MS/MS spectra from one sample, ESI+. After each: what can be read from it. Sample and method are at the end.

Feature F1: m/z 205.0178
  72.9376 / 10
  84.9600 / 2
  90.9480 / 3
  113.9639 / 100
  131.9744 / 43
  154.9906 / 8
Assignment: Likely inorganic or metal-containing ion. RT 5.8 min.

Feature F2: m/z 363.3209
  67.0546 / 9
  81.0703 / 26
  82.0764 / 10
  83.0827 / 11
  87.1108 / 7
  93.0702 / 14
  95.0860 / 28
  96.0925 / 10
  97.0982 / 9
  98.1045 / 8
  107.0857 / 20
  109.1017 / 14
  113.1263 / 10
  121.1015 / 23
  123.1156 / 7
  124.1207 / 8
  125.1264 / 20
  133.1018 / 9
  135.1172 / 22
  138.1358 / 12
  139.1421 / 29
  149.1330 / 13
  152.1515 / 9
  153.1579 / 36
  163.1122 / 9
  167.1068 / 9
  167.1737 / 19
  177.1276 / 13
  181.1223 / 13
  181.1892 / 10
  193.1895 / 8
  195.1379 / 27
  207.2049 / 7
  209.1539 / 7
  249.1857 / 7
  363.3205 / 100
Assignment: Low-mass fragments fit 149.1330 C11H17+, 135.1172 C10H15+, 133.1018 C10H13+, 121.1015 C9H13+, 109.1017 C8H13+, 107.0857 C8H11+, 95.0860 C7H11+, 93.0702 C7H9+, 81.0703 C6H9+, 67.0546 C5H7+. RT 5.8 min.

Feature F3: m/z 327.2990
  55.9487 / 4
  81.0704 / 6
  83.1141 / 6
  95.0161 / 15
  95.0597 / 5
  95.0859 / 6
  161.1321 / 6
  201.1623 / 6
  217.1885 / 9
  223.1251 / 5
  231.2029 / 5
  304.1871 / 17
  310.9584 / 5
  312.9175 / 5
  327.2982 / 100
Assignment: Low-mass fragments fit 95.0859 C7H11+, 81.0704 C6H9+. RT 5.8 min.

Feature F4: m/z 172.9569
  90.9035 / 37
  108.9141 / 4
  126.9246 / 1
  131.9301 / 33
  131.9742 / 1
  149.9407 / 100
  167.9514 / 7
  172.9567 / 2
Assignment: Likely inorganic or metal-containing ion. RT 5.9 min.

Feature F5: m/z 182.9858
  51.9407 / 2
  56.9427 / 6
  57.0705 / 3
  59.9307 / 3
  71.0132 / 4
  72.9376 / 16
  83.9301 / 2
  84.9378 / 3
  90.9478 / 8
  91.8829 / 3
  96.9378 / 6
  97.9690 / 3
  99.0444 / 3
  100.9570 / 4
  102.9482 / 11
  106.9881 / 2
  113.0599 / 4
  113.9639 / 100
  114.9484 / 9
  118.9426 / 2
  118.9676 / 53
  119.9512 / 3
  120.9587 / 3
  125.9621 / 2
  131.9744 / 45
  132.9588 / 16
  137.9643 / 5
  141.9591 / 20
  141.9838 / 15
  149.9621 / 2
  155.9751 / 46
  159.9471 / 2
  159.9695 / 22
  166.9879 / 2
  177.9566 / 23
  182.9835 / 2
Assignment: Likely inorganic or metal-containing ion. RT 5.9 min.

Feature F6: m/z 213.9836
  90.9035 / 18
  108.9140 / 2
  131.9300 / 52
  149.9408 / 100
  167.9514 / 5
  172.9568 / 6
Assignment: Likely inorganic or metal-containing ion. RT 5.9 min.

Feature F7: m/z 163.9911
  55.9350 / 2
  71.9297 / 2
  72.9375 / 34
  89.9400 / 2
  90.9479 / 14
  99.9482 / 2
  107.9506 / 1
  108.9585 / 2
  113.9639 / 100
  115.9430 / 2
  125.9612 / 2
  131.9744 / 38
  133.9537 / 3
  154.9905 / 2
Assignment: Likely inorganic or metal-containing ion. RT 6.0 min.

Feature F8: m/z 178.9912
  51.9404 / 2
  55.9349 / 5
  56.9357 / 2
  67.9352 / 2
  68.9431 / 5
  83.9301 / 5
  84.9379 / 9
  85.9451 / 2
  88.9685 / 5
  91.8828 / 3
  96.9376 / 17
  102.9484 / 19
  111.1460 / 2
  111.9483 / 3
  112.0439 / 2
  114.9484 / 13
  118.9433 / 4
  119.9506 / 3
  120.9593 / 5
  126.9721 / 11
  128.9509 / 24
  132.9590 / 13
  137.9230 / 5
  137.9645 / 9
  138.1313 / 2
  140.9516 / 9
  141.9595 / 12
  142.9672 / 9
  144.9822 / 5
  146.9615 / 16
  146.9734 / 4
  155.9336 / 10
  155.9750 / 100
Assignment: Likely inorganic or metal-containing ion. RT 6.0 min.

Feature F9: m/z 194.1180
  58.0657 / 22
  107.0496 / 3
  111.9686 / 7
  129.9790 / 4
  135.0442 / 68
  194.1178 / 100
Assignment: Tentatively (4-carboxyphenyl)methyl-trimethylazanium, C[N+](C)(C)Cc1ccc(C(=O)O)cc1 (C11H16NO2, [M]+). RT 6.1 min.
Possible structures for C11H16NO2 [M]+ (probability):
  (4-carboxyphenyl)methyl-trimethylazanium, C[N+](C)(C)Cc1ccc(C(=O)O)cc1, p=0.58
  (3-carboxyphenyl)methyl-trimethylazanium, C[N+](C)(C)Cc1cccc(C(=O)O)c1, p=0.06
  something else, p=0.36
Annotated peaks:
  194.1178 precursor
  135.0442 C8H7O2+ (loss of C3H9N)
  107.0496 C7H7O+ (loss of C4H9NO)
  58.0657 C3H8N+

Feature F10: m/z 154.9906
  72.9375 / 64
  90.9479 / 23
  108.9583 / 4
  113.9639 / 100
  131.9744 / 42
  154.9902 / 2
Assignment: Likely inorganic or metal-containing ion. RT 6.1 min.

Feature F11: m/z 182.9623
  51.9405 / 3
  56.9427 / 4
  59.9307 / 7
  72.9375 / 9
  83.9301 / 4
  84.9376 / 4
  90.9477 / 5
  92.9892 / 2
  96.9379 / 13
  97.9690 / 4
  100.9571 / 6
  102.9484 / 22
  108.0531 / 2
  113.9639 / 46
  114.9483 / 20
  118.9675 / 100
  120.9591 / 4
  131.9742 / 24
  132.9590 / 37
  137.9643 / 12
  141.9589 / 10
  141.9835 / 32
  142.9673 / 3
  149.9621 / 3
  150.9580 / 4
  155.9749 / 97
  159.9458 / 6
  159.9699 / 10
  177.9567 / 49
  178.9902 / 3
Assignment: Likely inorganic or metal-containing ion. RT 6.1 min.

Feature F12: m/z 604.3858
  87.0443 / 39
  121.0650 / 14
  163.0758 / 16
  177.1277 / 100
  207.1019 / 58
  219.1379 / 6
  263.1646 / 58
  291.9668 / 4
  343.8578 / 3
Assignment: [M+NH4]+ of C34H50O8, probably Cc1cc(CCC(=O)OCCOCCOCCOC(=O)CCc2cc(C)c(O)c(C(C)(C)C)c2)cc(C(C)(C)C)c1O. Class: Benzene and substituted derivatives. RT 6.1 min.
Possible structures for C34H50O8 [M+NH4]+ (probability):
  Cc1cc(CCC(=O)OCCOCCOCCOC(=O)CCc2cc(C)c(O)c(C(C)(C)C)c2)cc(C(C)(C)C)c1O, p=0.85
  something else, p=0.15
Annotated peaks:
  263.1646 C16H23O3+ from *CCOC(=O)CCc1cc(C)c(O)c(C(C)(C)C)c1
  219.1379 C14H19O2+ from *C(=O)CCc1cc(C)c(O)c(C(C)(C)C)c1
  207.1019 C12H15O3+
  177.1277 C12H17O+ from *Cc1cc(C)c(O)c(C(C)(C)C)c1
  163.0758 C10H11O2+
  121.0650 C8H9O+
  87.0443 C4H7O2+

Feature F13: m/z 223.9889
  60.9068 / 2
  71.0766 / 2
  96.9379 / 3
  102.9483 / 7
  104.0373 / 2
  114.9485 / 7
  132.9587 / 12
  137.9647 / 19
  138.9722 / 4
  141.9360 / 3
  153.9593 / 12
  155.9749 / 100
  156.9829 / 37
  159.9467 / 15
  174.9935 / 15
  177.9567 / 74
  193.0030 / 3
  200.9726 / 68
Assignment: Likely inorganic or metal-containing ion. RT 6.1 min.

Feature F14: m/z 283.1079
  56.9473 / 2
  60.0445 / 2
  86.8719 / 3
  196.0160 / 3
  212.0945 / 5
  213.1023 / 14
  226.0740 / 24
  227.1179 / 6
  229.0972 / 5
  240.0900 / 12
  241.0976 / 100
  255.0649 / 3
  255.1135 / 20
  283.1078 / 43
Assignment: Ion formula probably C16H15N2O3+. The call may need more than this one scan. RT 6.6 min.
Annotated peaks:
  283.1078 precursor
  255.1135 C15H15N2O2+ (loss of CO)
  241.0976 C14H13N2O2+ (loss of C2H2O)
  240.0900 C14H12N2O2+•
  229.0972 C13H13N2O2+ (loss of C3H2O)
  227.1179 C14H15N2O+ (loss of C2O2)
  226.0740 C13H10N2O2+•
  213.1023 C13H13N2O+ (loss of C3H2O2)

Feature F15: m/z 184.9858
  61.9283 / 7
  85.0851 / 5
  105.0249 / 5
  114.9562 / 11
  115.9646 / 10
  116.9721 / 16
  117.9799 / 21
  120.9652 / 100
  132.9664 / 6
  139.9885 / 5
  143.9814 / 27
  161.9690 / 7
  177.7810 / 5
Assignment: Likely inorganic or metal-containing ion. RT 6.8 min.

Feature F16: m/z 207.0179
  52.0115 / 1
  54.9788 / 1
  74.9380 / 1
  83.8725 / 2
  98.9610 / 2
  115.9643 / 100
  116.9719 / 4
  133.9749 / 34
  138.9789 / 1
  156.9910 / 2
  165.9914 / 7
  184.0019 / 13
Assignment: Likely inorganic or metal-containing ion. RT 6.8 min.

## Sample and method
Source: Homo sapiens
Mass spectrometer: Q Exactive
Study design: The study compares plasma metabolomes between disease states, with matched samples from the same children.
Material: blood plasma
Clinical group: other illness (unspecified)
Method: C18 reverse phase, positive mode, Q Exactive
Extract: methanol-water 4:1
Project: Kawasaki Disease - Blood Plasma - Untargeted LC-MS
